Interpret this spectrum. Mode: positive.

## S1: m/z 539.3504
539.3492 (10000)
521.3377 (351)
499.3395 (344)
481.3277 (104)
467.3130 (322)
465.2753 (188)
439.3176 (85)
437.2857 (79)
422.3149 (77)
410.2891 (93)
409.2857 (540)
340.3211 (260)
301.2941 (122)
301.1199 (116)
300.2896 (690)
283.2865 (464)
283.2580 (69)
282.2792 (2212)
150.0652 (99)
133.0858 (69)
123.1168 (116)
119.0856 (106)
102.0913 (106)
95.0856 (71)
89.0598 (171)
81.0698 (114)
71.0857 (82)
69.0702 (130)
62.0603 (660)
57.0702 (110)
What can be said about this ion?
Best ion formula, uncertain: C27H52N2NaO5S+. Another ion of the same compound would help confirm this. RT = 8.1 min.
Annotated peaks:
  57.0702 C4H9+
  62.0603 C2H8NO+
  69.0702 C5H9+
  81.0698 C6H9+
  102.0913 C5H12NO+
  119.0856 C9H11+
  123.1168 C9H15+
  282.2792 C18H36NO+
  300.2896 C18H38NO2+
  301.1199 C11H22N2NaO4S+
  340.3211 C21H42NO2+
  409.2857 C21H42N2NaO2S+
  465.2753 C23H42N2NaO4S+ loss of C4H10O
  521.3377 C27H50N2NaO4S+ loss of H2O
  539.3492 C27H52N2NaO5S+ (precursor)

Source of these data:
Species: Alternaria
Mass spectrometer: Q Exactive
Material: fungal culture extract
Time: 3 weeks
Method: C18 reverse phase, positive ESI, Q Exactive
Extract: ethyl acetate
Title: Chemical and Genetic Fungal Diversity
